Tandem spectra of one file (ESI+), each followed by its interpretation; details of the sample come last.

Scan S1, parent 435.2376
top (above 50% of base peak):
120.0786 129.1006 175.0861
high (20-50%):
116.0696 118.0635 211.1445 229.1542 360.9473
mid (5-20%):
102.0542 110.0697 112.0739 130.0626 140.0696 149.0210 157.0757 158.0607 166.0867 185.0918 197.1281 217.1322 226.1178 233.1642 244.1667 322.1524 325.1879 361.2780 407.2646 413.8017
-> Small ions: 116.0696 C5H10NO2+, 102.0542 C4H8NO2+. Candidate ion formulas, none certain: C25H31N4O3+ 0.09. It comes off at 369 s.

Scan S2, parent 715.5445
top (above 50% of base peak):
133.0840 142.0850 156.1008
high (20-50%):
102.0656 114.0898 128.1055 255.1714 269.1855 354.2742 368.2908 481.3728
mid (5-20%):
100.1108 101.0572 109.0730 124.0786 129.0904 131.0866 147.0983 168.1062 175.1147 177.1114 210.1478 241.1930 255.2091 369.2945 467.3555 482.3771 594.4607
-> Small ions: 100.1108 C6H14N+. It comes off at 539 s.

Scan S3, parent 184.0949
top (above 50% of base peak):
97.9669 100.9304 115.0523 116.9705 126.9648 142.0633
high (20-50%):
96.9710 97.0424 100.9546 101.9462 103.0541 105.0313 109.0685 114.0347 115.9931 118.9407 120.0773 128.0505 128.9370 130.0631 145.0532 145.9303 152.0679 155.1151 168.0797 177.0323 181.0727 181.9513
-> Precursor loses CH4O to 152.0679, 3 H2O to 130.0631, CH2O2 + H2O to 120.0773. It comes off at 432 s.

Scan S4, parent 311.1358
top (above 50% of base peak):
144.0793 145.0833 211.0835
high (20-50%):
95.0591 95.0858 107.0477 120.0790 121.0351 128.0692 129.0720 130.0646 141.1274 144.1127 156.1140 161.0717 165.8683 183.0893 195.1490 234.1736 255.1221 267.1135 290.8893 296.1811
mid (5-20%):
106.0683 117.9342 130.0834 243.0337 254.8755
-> Small ions: 95.0858 C7H11+. It comes off at 464 s.

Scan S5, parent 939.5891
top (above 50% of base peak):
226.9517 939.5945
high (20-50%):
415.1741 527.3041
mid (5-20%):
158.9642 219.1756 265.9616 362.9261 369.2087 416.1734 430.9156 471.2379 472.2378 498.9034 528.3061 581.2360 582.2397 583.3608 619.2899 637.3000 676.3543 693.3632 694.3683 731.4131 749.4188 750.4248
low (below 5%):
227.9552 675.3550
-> Best ion formula, uncertain: C56H84NaO10+. This spectrum alone may not be enough to confirm it. Confidence 0.57. It comes off at 878 s.
Structure candidates for C56H84O10 [M+Na]+, most likely first: CC(C)(C)c1cc(CCC(=O)OCC(CO)(COC(=O)CCc2cc(C(C)(C)C)c(O)c(C(C)(C)C)c2)COC(=O)CCc2cc(C(C)(C)C)c(O)c(C(C)(C)C)c2)cc(C(C)(C)C)c1O: 0.23; COCC(COC(=O)CCc1cc(C(C)C)c(O)c(C(C)(C)C)c1)(COC(=O)CCc1cc(C(C)(C)C)c(O)c(C(C)(C)C)c1)COC(=O)CCc1cc(C(C)(C)C)c(O)c(C(C)(C)C)c1: 0.04; other: 0.73

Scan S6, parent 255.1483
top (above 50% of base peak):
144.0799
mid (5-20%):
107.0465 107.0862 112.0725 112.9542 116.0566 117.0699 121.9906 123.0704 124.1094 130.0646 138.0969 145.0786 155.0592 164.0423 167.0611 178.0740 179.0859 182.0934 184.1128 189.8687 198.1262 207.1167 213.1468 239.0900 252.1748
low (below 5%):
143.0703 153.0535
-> Assigned ions: 198.1262 C14H16N+, 144.0799 C10H10N+, 130.0646 C9H8N+, 117.0699 C9H9+. Best ion formula, uncertain: C16H19N2O+. Likely class: Indoles and derivatives. Confidence 0.53. It comes off at 447 s.

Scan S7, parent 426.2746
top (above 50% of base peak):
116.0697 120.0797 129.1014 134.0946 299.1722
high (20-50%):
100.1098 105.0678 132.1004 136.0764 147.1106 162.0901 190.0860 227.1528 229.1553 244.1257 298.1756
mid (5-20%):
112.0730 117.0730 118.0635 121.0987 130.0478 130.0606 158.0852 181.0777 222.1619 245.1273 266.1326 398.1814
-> Likely formula C25H35N3O3 ([M+H]+, ion C25H36N3O3+). A better scan would help confirm this. Confidence 0.82. It comes off at 386 s.
Structure candidates for C25H35N3O3 [M+H]+, most likely first: CNC(CC(C)C)C(=O)N(C)C(Cc1ccccc1)C(=O)NCCc1ccc(O)cc1: 0.07; CNC(CC(C)C)C(=O)N(C)C(Cc1ccccc1)C(=O)NCCc1ccccc1O (in silico): 0.04; other: 0.89

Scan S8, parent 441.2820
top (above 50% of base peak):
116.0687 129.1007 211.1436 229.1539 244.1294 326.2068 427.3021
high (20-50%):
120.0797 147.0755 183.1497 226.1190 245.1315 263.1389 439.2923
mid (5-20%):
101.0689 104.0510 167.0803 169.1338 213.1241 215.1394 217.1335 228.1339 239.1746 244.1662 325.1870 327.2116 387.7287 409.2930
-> Small ions: 169.1338 C9H17N2O+, 116.0687 C5H10NO2+, 101.0689 C4H9N2O+. It comes off at 290 s.

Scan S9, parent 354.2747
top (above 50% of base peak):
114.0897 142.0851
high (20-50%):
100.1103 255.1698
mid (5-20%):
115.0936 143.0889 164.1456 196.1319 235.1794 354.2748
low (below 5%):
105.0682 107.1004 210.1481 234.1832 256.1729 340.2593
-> Small ions: 100.1103 C6H14N+. Candidate ion formulas, none certain: C19H36N3O3+ 0.21. It comes off at 522 s.

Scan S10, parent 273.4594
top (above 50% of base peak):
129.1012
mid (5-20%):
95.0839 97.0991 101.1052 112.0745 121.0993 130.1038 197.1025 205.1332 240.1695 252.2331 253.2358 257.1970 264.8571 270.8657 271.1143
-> Unknown. It comes off at 378 s.

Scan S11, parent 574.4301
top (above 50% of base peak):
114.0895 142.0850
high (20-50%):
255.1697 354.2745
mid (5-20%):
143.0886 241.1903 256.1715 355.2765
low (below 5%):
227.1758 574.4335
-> Main product ions: 142.0850 C7H12NO2+, 114.0895 C6H12NO+. Tentatively Rhabdopeptide 1, CNC(CC(C)C)C(=O)N(C)C(C(=O)NC(C(=O)N(C)C(C(=O)NCCc1ccccc1)C(C)C)C(C)C)C(C)C or a related isomer (C32H55N5O4, [M+H]+). Confidence 0.51. It comes off at 449 s.
Structure candidates for C32H55N5O4 [M+H]+, most likely first: Rhabdopeptide 1, CNC(CC(C)C)C(=O)N(C)C(C(=O)NC(C(=O)N(C)C(C(=O)NCCc1ccccc1)C(C)C)C(C)C)C(C)C: 0.28; CNC(CC(C)C)C(=O)N(C)C(C(=O)N(C)C(C(=O)NC(C(=O)NCCc1ccccc1)C(C)C)C(C)C)C(C)C (in silico): 0.06; other: 0.66

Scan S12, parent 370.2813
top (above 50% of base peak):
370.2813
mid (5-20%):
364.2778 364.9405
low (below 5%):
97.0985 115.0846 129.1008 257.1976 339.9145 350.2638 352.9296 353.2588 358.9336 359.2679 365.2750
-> Small ions: 115.0846 C5H11N2O+, 97.0985 C7H13+. It comes off at 374 s.

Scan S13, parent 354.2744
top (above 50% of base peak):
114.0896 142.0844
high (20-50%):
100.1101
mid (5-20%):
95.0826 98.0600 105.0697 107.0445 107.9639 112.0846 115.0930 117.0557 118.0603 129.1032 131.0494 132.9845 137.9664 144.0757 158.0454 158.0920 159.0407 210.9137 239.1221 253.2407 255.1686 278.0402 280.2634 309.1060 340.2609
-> Small ions: 100.1101 C6H14N+. Candidate ion formulas, none certain: C19H36N3O3+ 0.19. It comes off at 483 s.

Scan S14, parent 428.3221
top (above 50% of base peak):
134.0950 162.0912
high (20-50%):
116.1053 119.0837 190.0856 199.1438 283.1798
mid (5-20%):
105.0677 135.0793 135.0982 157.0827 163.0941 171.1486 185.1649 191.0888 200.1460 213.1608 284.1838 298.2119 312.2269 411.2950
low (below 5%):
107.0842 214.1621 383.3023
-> Candidate ion formulas, none certain: C26H42N3O2+ 0.36. It comes off at 505 s.

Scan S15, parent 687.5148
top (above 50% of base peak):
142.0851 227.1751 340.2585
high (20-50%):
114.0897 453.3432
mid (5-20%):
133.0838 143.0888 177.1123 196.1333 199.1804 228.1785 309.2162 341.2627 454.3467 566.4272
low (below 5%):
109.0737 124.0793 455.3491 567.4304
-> Main product ions: 199.1804 C11H23N2O+, 196.1333 C11H18NO2+, 142.0851 C7H12NO2+, 114.0897 C6H12NO+. Tentatively CNC(C(=O)N(C)C(C(=O)N(C)C(C(=O)N(C)C(C(=O)N(C)C(C(=O)NCCc1ccccc1)C(C)C)C(C)C)C(C)C)C(C)C)C(C)C or a related isomer (C38H66N6O5, [M+H]+). Confidence 0.52. It comes off at 512 s.
Structure candidates for C38H66N6O5 [M+H]+, most likely first: CNC(C(=O)N(C)C(C(=O)N(C)C(C(=O)N(C)C(C(=O)N(C)C(C(=O)NCCc1ccccc1)C(C)C)C(C)C)C(C)C)C(C)C)C(C)C: 0.35; CNC(CC(C)C)C(=O)NC(C(=O)N(C)C(C(=O)N(C)C(C(=O)N(C)C(C(=O)NCCc1ccccc1)C(C)C)C(C)C)C(C)C)C(C)C: 0.04; other: 0.61

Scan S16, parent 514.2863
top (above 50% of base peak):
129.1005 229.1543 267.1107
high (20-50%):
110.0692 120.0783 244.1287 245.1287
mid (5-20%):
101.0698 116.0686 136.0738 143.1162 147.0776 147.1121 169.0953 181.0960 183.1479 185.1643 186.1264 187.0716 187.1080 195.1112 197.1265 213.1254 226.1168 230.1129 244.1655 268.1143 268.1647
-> Small ions: 116.0686 C5H10NO2+, 101.0698 C4H9N2O+. It comes off at 272 s.

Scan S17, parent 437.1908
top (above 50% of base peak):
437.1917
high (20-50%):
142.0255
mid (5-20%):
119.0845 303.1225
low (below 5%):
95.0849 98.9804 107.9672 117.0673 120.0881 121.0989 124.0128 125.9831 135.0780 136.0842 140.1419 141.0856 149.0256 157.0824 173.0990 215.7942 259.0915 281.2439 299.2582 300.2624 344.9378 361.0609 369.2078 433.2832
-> Fragment formulas: 303.1225 C17H19O5+, 157.0824 C6H14NaO3+, 141.0856 C6H14NaO2+, 119.0845 C9H11+, 95.0849 C7H11+. Best ion formula, uncertain: C24H30NaO6+. Confidence 0.66. It comes off at 549 s.
Structure candidates for C24H30O6 [M+Na]+, most likely first: Eplerenone, COC(=O)C1CC2=CC(=O)CCC2(C)C23OC2CC2(C)C(CCC24CCC(=O)O4)C13: 0.30; Dimethyldibenzylidene sorbitol, Cc1ccc(C2OC3COC(c4ccc(C)c(C)c4)OC3C(C(O)CO)O2)cc1C: 0.04; CCc1ccc(C2OC3COC(c4ccc(CC)cc4)OC3C(C(O)CO)O2)cc1: 0.04; other: 0.62

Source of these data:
Organism or sample type: Xenorhabdus
Acquired on: impact
Preparation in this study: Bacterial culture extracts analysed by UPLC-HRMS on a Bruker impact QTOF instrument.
Data set: Xenorhabdus Photorhabdus GoetheUni
Tags: Xenorhabdus, Photorhabus
